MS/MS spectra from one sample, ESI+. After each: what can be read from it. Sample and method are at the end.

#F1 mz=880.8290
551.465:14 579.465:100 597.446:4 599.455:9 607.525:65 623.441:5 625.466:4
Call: Ion formula probably C55H110NO6+. Some main peaks are unassigned, so the spectrum may be mixed. Observed at 1730 s.

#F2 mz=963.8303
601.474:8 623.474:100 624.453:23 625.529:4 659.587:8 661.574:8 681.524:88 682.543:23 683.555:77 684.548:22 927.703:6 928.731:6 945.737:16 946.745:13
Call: The ion is C61H112NaO6+. A better scan would help confirm this. Observed at 1730 s.

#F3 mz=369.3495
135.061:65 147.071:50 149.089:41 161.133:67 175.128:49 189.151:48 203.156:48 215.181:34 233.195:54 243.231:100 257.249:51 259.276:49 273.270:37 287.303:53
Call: The ion is C27H45+. A better scan would help confirm this. Some main peaks are unassigned, so the spectrum may be mixed. Observed at 1732 s.

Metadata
Organism or sample type: Homo sapiens
Mass spectrometer: LTQ Velos ETD
Clinical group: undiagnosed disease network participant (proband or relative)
Material: blood plasma
Method: LC-MS/MS lipidomics positive mode
Data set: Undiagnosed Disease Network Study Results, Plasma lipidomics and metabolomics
